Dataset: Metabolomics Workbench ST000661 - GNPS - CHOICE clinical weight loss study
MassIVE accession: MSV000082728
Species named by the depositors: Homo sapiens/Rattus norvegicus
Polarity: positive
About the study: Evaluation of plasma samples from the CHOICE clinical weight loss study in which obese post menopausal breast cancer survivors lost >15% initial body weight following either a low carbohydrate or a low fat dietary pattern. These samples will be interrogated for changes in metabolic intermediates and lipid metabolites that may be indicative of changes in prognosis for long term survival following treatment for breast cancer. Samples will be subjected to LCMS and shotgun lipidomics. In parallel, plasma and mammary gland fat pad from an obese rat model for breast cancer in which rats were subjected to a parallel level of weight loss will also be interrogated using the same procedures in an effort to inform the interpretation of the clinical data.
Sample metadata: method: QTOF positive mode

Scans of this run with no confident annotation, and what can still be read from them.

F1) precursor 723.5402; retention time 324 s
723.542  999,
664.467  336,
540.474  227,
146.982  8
A weak lead: SM 34:2;O2, C39H77N2O6P, [M+Na]+.
Assigned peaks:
723.542 precursor
664.467 C36H68NNaO6P+ loss of C3H9N
540.474 C34H63NNaO2+

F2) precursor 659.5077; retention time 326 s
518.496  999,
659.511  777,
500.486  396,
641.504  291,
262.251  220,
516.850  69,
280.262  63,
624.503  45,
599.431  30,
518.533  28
A weak lead: PE-Cer 34:2;O2, C36H71N2O6P, [M+H]+.
Assigned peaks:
659.511 precursor
641.504 C36H70N2O5P+ loss of H2O
518.496 C34H64NO2+

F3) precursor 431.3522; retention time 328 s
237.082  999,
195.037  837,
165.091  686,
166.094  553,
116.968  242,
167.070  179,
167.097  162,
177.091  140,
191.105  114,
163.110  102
Ion formula C28H47O3+; adduct and structure open. This scan alone may not settle the call.

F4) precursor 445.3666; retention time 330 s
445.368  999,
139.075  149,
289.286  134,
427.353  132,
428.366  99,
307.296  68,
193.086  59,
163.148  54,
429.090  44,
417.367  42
Ion formula C29H49O3+; adduct and structure open. This scan alone may not settle the call.

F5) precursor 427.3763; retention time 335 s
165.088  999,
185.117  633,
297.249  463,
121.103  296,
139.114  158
Best ion formula, uncertain: C24H52NaO4+.

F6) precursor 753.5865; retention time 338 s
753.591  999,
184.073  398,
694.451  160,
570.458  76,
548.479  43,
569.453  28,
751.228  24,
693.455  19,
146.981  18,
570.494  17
C43H82N2O6P+; most likely C43H81N2O6P as [M+H]+. No structure assigned.
Assigned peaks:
753.591 precursor
548.479 C31H67NO4P+
184.073 C5H15NO4P+

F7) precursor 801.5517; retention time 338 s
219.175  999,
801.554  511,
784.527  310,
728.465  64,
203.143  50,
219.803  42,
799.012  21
[M+NH4]+ of C48H69N3O6; best candidate, uncertain: Irganox 3114, CC(C)(C)c1cc(Cn2c(=O)n(Cc3cc(C(C)(C)C)c(O)c(C(C)(C)C)c3)c(=O)n(Cc3cc(C(C)(C)C)c(O)c(C(C)(C)C)c3)c2=O)cc(C(C)(C)C)c1O.
Assigned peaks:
801.554 precursor
784.527 C48H70N3O6+ loss of NH3
728.465 C44H62N3O6+ loss of C4H11N
219.175 C15H23O+
203.143 C14H19O+
Ranked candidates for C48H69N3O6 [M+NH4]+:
Irganox 3114, CC(C)(C)c1cc(Cn2c(=O)n(Cc3cc(C(C)(C)C)c(O)c(C(C)(C)C)c3)c(=O)n(Cc3cc(C(C)(C)C)c(O)c(C(C)(C)C)c3)c2=O)cc(C(C)(C)C)c1O: 0.66
something else: 0.34

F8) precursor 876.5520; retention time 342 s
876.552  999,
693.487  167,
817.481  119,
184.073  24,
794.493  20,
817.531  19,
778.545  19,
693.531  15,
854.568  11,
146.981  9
C50H80NNaO8P+; most likely C50H80NO8P as [M+Na]+. No structure assigned. Likely class: Glycerophospholipids.
Assigned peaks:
876.552 precursor
817.481 C47H71NaO8P+ loss of C3H9N

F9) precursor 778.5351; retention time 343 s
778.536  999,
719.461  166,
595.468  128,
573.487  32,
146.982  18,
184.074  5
Best ion formula, uncertain: C42H78NNaO8P+. Likely class: Glycerophospholipids.
Assigned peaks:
778.536 precursor
719.461 C39H69NaO8P+ loss of C3H9N
146.982 C2H5NaO4P+

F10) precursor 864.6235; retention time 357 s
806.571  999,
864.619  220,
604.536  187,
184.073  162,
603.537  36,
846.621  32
Best ion formula, uncertain: C46H88NO13+. What was isolated is the M+2 isotope of that ion.

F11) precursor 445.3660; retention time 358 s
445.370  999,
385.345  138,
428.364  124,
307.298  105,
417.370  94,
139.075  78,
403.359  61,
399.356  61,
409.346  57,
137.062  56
Ion formula C29H49O3+; adduct and structure open. This scan alone may not settle the call.

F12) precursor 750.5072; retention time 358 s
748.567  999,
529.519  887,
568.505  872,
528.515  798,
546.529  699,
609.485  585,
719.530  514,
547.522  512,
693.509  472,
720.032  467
Best ion formula, uncertain: C42H73NO8P+. This scan alone may not settle the call.

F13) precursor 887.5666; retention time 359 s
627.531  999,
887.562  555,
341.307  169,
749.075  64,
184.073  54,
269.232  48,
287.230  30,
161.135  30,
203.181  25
Ion formula C47H84O13P+; adduct and structure open. This scan alone may not settle the call.

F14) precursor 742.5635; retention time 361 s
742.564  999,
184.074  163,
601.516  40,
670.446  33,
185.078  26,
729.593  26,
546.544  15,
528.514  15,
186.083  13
Best ion formula, uncertain: C42H79NO7P+. What was isolated is the M+2 isotope of that ion.

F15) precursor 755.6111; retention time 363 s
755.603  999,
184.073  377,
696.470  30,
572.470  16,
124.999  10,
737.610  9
A weak lead: SM 38:3;O2, C43H83N2O6P, [M+H]+. This scan alone may not settle the call.
Assigned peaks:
755.603 precursor
184.073 C5H15NO4P+

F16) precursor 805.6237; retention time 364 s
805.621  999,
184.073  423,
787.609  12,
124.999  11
C47H86N2O6P+; most likely C47H85N2O6P as [M+H]+. No structure assigned.
Assigned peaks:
805.621 precursor
184.073 C5H15NO4P+

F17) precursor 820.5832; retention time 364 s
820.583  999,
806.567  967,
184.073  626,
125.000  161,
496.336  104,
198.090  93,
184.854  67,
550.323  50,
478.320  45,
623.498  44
Best ion formula, uncertain: C47H83NO8P+.
Assigned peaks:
820.583 precursor
806.567 C46H81NO8P+ loss of CH2
198.090 C6H17NO4P+
184.073 C5H15NO4P+
125.000 C2H6O4P+

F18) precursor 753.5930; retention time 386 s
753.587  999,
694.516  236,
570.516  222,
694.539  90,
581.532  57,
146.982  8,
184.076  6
Probably SM 36:1;O2, C41H83N2O6P, as [M+Na]+.
Assigned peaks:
753.587 precursor
694.516 C38H74NNaO6P+ loss of C3H9N
581.532 C40H69O2+

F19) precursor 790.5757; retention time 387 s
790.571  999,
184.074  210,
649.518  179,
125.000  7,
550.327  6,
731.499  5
Probably PC O-38:7, C46H80NO7P, as [M+H]+.
Assigned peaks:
790.571 precursor
184.074 C5H15NO4P+

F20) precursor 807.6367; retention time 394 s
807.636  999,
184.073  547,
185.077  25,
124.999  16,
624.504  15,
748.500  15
A weak lead: SM 42:5;O2, C47H87N2O6P, [M+H]+. This ion alone may not settle the call.
Assigned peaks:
807.636 precursor
184.073 C5H15NO4P+

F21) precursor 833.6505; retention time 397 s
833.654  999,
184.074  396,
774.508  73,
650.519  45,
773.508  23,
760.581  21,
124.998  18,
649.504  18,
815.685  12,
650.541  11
A weak lead: SM 44:6;O2, C49H89N2O6P, [M+H]+.
Assigned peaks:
833.654 precursor
184.074 C5H15NO4P+
124.998 C4HN2O3+

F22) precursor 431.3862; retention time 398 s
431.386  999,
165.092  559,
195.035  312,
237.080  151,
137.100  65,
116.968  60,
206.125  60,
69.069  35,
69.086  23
Ion formula C29H51O2+; adduct and structure open. This scan alone may not settle the call.

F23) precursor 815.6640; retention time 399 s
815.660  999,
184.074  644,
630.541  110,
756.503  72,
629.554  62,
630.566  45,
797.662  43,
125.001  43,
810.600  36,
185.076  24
Best ion formula, uncertain: C46H92N2O7P+.
Assigned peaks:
815.660 precursor
184.074 C5H15NO4P+

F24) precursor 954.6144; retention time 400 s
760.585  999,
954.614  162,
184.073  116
Best ion formula, uncertain: C53H90NNaO10P+. This ion alone may not settle the call.

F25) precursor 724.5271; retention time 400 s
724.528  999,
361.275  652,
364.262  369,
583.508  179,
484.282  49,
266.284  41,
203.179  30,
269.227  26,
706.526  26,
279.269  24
A weak lead: PE O-36:5, C41H74NO7P, [M+H]+.
Assigned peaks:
724.528 precursor
583.508 C39H67O3+
484.282 C25H43NO6P+
364.262 C18H39NO4P+
361.275 C23H37O3+
266.284 C18H36N+
203.179 C15H23+

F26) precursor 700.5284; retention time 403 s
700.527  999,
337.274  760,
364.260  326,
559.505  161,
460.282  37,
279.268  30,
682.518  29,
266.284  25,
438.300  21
A weak lead: PE O-34:3, C39H74NO7P, [M+H]+.
Assigned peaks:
700.527 precursor
460.282 C23H43NO6P+
364.260 C18H39NO4P+
337.274 C21H37O3+

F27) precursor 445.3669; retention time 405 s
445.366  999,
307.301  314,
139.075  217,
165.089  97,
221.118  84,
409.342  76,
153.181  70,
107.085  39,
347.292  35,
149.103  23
Ion formula C29H49O3+; adduct and structure open. This scan alone may not settle the call.
Assigned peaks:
445.366 precursor
307.301 C21H39O+
221.118 C13H17O3+
139.075 C8H11O2+
Ranked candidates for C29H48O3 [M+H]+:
CC(=CCC1=C(C)C(=O)C2(C)OC2(C)C1=O)CCCC(C)CCCC(C)CCCC(C)C: 0.07
Cc1c(C)c2c(c(C=O)c1O)CCC(C)(CCCC(C)CCCC(C)CCCC(C)C)O2: 0.03
something else: 0.90

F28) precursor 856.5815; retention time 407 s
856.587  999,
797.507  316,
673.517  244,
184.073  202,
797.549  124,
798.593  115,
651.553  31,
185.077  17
C48H84NNaO8P+; most likely C48H84NO8P as [M+Na]+. No structure assigned.
Assigned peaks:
856.587 precursor
798.593 C47H84NaO6P+•
797.507 C45H75NaO8P+ loss of C3H9N

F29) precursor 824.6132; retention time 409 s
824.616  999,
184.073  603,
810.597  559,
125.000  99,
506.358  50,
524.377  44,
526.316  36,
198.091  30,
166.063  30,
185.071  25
Best ion formula, uncertain: C47H87NO8P+.
Assigned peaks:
824.616 precursor
506.358 C26H53NO6P+
198.091 C13H12NO+
184.073 C5H15NO4P+
166.063 C5H13NO3P+
125.000 C2H6O4P+

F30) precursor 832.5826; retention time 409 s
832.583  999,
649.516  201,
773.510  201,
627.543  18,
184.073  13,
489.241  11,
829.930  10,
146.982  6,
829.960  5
C46H84NNaO8P+; most likely C46H84NO8P as [M+Na]+. No structure assigned.
Assigned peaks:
832.583 precursor
773.510 C43H75NaO8P+ loss of C3H9N

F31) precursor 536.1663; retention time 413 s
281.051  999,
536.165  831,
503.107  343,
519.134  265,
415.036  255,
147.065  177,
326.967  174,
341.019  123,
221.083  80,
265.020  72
Likely siloxane background ion.

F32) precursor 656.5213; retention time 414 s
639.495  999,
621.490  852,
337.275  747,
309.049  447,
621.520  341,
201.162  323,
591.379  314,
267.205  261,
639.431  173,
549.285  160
Ion formula C41H70NO5+; adduct and structure open. This scan alone may not settle the call.

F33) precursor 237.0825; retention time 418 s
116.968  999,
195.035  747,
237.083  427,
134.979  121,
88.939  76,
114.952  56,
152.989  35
Probably not a sample metabolite as such: calcium adduct ion, CaC8H21O3S+.

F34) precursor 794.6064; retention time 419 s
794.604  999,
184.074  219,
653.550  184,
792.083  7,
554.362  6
C46H85NO7P+; most likely C46H84NO7P as [M+H]+. No structure assigned. Likely class: Glycerophospholipids.
Assigned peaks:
794.604 precursor
184.074 C5H15NO4P+
